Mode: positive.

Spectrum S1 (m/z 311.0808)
92.0500 / 10 "C6H6N+ (*c1ccc(N)cc1)"; 108.0446 / 41 "C6H6NO+"; 109.0469 / 3; 127.0502 / 5 "C5H7N2O2+"; 141.0534 / 10; 154.0605 / 14 "C6H8N3O2+ (*Nc1cc(OC)nc(OC)n1)"; 155.0676 / 6; 156.0115 / 24 "C6H6NO2S+ (*S(=O)(=O)c1ccc(N)cc1)"; 156.0766 / 100 "C6H10N3O2+ (*Nc1cc(OC)nc(OC)n1)"; 157.0141 / 2; 157.0780 / 8; 173.0589 / 15; 218.0222 / 10 "C6H8N3O4S+ (*S(=O)(=O)Nc1cc(OC)nc(OC)n1)"; 230.0793 / 5; 245.1044 / 16; 246.1074 / 3; 311.0816 / 11 "precursor"
Assignment: [M+H]+ of C12H14N4O4S, probably Sulfadimethoxine, COc1cc(NS(=O)(=O)c2ccc(N)cc2)nc(OC)n1. Confidence 0.78. tR 3.9 min.
Ranked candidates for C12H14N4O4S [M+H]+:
Sulfadimethoxine, COc1cc(NS(=O)(=O)c2ccc(N)cc2)nc(OC)n1, p=0.78
sulphamoprine, COc1cc(OC)nc(NS(=O)(=O)c2ccc(N)cc2)n1, p=0.09
Sulfadoxine, COc1ncnc(NS(=O)(=O)c2ccc(N)cc2)c1OC, p=0.05
none of these, p=0.08

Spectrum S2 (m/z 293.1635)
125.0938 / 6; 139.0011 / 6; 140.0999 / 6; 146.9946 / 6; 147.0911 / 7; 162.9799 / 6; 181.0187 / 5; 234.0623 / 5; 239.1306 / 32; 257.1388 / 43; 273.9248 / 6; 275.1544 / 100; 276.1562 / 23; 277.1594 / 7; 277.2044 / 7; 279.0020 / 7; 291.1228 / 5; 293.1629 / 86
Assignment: Losses from the precursor: 3 H2O to 239.1306. Fragments with one fitting formula: 147.0911 C9H11N2+. tR 7.0 min.

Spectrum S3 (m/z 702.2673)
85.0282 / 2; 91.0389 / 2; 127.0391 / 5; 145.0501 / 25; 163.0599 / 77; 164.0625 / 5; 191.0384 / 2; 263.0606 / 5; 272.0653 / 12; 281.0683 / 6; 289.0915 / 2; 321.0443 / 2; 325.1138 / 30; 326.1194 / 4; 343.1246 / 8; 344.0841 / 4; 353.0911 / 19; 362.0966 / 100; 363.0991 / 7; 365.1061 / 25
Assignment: Fragments with one fitting formula: 127.0391 C6H7O3+. tR 0.4 min.

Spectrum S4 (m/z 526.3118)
98.9824 / 5; 116.0095 / 4; 124.9376 / 9; 125.0021 / 7; 155.0113 / 14; 167.9773 / 6; 184.0731 / 58 "C5H15NO4P+"; 185.0807 / 6 "C9H13O4+"; 216.9732 / 7 "C3H6O9P+"; 242.0548 / 5; 274.0385 / 5; 285.2740 / 7; 286.3560 / 5; 321.2132 / 6; 341.3056 / 100 "C21H41O3+"; 342.3087 / 26; 354.3003 / 11 "C21H40NO3+"; 382.8887 / 5; 412.2017 / 5; 418.8354 / 4; 421.2705 / 4 "C21H42O6P+"; 433.2160 / 5; 450.7690 / 5; 457.6575 / 4; 465.2355 / 41; 466.2403 / 8; 483.2329 / 7; 495.2472 / 5
Assignment: Tentatively the lipid LPS 18:0 (C24H48NO9P, [M+H]+). Confidence 0.61. tR 7.1 min.

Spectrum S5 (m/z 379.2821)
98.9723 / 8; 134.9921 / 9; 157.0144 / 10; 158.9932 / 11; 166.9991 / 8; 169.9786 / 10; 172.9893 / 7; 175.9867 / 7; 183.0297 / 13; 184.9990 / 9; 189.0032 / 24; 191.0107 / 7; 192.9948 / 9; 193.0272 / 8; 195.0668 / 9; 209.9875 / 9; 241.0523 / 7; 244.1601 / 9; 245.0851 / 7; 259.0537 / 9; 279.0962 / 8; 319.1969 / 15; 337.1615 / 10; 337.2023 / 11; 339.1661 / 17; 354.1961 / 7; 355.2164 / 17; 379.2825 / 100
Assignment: Ion formula probably C21H40NaO4+. Another ion of the same compound would help confirm this. Much of the strong signal is not assigned to this ion. tR 8.1 min.

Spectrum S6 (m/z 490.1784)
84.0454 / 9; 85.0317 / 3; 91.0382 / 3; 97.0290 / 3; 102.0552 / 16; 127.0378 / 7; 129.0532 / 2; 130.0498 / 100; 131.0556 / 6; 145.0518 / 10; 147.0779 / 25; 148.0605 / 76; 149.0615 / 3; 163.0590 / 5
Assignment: Likely magnesium adduct ion: MgC17H30N4O11+. Confidence 0.56. tR 0.4 min.

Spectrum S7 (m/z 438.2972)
98.1057 / 2; 151.0065 / 2; 155.0147 / 5; 182.9555 / 2; 215.0229 / 3; 239.0011 / 2; 253.1445 / 2; 266.2834 / 100 "C18H36N+"; 267.2849 / 19; 284.2939 / 27 "C18H38NO+"; 285.2993 / 6; 364.2581 / 6; 365.2677 / 2; 366.2733 / 2; 413.3144 / 2; 416.6524 / 2; 420.2866 / 8 "C21H43NO5P+"; 438.2997 / 7 "precursor"
Assignment: Probably LPE O-16:1, C21H44NO6P, as [M+H]+. A better scan would help confirm this. Confidence 0.71. tR 6.7 min.

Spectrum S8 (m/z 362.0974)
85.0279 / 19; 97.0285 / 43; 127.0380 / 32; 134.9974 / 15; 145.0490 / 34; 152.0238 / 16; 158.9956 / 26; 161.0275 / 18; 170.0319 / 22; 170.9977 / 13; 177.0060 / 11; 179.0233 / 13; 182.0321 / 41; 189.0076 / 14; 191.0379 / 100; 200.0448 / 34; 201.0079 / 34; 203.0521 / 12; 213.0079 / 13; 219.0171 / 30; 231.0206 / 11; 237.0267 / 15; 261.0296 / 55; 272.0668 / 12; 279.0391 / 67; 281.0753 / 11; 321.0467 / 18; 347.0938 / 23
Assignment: Losses from the precursor: C6H10O5 to 200.0448. Fragments with one fitting formula: 97.0285 C5H5O2+, 85.0279 C4H5O2+. tR 0.4 min.

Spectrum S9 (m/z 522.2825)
104.1067 / 3; 107.0833 / 2; 120.9633 / 2; 124.9992 / 11 "C2H6O4P+"; 155.0087 / 5; 168.0081 / 3; 173.0195 / 4; 184.0728 / 100 "C5H15NO4P+"; 185.0765 / 5; 337.2743 / 42 "C21H37O3+"; 338.2764 / 8; 350.2690 / 6 "C21H36NO3+"
Assignment: Tentatively the lipid LPS 18:2 (C24H44NO9P, [M+H]+). Confidence 0.64. tR 6.2 min.

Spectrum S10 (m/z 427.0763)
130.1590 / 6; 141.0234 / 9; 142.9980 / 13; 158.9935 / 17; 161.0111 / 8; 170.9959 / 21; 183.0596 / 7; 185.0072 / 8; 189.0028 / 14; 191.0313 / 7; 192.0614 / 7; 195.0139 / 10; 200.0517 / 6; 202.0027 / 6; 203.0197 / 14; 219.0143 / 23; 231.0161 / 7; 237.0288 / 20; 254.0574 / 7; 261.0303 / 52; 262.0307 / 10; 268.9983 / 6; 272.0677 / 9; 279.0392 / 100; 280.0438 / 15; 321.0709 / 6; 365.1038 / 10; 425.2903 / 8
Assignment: Fragments with one fitting formula: 142.9980 C5H3O5+, 130.1590 C8H20N+. tR 0.6 min.

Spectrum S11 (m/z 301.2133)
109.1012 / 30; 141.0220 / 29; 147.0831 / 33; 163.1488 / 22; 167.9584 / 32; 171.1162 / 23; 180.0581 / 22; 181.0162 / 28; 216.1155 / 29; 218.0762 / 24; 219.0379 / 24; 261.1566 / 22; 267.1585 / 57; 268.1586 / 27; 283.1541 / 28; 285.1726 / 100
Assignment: Ion formula probably C18H30NaO2+. A better scan would help confirm this. Much of the strong signal is not assigned to this ion. tR 7.7 min.

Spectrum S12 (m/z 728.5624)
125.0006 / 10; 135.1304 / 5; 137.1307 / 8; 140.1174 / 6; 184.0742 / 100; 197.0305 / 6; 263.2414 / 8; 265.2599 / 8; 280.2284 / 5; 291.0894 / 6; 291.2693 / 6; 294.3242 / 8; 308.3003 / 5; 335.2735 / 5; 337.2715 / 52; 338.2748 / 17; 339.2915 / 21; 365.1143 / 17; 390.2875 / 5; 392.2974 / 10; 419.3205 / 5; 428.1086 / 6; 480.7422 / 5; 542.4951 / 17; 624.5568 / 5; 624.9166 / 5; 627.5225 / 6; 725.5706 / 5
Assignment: The ion is C41H79NO7P+. A better scan would help confirm this. tR 8.8 min.

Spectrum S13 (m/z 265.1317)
136.9288 / 5; 157.0558 / 5; 205.0821 / 5; 211.0998 / 24 "C14H13NO+•"; 229.1098 / 11; 245.0444 / 5; 247.1227 / 72 "C17H15N2+"; 265.1321 / 100 "precursor"
Assignment: Ion formula probably C17H17N2O+. A better scan would help confirm this. Confidence 0.62. tR 6.1 min.

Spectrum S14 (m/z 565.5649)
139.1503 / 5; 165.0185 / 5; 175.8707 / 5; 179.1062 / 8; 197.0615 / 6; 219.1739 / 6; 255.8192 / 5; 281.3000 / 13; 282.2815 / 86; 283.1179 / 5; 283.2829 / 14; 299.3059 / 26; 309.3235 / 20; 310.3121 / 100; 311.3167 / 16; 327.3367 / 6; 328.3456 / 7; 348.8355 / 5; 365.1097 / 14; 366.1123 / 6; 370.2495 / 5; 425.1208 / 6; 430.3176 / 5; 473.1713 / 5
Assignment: The ion is C36H73N2O2+. A better scan would help confirm this. tR 9.1 min.

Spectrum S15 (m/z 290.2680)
88.0777 / 10; 104.0701 / 7 "C4H10NO2+"; 105.0311 / 7; 106.0868 / 6 "C4H12NO2+"; 118.0842 / 7; 134.9460 / 5; 150.9758 / 6; 152.9948 / 5; 170.9873 / 5; 186.9197 / 5; 189.0426 / 5; 190.8685 / 5; 190.9556 / 5; 193.0399 / 5; 197.0697 / 5; 208.9780 / 4; 216.1591 / 5; 229.0774 / 5; 229.2312 / 5; 233.0756 / 6; 242.2472 / 100 "C15H32NO+"; 243.2537 / 6; 251.0661 / 7; 253.0951 / 5; 272.2589 / 8 "C16H34NO2+"; 280.9479 / 5
Assignment: The ion is C16H36NO3+. A better scan would help confirm this. Confidence 0.92. tR 5.4 min.
Ranked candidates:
16-hydroxypalmitic acid, O=C(O)CCCCCCCCCCCCCCCO as [M+NH4]+, p=0.06
N,N-bis(2-hydroxyethyl)dodecan-1-amine oxide, CCCCCCCCCCCC[N+]([O-])(CCO)CCO as [M+H]+, p=0.04
hydroxyhexadecanoate, CCCCCCCCCCCCCCC(O)C(=O)O as [M+NH4]+, p=0.03
none of these, p=0.87

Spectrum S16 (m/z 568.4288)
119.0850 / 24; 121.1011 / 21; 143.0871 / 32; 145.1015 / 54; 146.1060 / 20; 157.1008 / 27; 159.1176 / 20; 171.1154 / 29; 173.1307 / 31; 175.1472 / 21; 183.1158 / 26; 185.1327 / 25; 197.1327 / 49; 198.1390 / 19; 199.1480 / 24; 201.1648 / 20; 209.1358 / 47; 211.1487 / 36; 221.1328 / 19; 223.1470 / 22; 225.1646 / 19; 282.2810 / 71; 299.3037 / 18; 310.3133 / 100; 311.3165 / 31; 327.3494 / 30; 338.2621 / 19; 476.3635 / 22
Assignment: Fragments with one fitting formula: 157.1008 C12H13+, 145.1015 C11H13+, 121.1011 C9H13+, 119.0850 C9H11+. tR 9.2 min.

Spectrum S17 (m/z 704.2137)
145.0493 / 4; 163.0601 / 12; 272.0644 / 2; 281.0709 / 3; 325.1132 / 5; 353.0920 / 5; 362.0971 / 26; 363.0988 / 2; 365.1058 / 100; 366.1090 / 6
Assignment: Formula candidates: C26H43NO19P+ (score 0.14, explains 100%); C28H38N3O18+ (score 0.11, explains 100%). tR 0.4 min.

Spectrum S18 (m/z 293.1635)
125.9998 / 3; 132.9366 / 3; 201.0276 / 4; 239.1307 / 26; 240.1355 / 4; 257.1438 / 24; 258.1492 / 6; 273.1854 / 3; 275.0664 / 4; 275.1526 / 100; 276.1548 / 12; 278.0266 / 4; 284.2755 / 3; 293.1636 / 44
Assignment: Formula candidates: C19H21N2O+ (score 0.82, explains 37%). The first would be C19H20N2O as [M+H]+. Losses from the precursor: H2O to 275.1526. tR 7.1 min.

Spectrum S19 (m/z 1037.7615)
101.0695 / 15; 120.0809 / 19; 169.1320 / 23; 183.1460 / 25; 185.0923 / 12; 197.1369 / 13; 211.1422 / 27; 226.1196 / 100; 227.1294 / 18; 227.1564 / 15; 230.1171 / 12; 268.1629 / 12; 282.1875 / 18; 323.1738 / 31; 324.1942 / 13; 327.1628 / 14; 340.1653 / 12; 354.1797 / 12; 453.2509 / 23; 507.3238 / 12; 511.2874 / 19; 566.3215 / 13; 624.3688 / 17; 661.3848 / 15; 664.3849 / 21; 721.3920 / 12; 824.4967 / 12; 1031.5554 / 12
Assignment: Fragments with one fitting formula: 120.0809 C8H10N+. Often a marker: 120.0809 (phenylalanine immonium); isomers are possible. tR 5.3 min.

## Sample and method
Sample origin: Homo sapiens
Acquired on: maXis
Extract: methanol-water (4:1)
Method: positive ESI, C18 RP-UPLC, maXis Impact, 5 uL injection
Clinical group: healthy
Material: breast milk
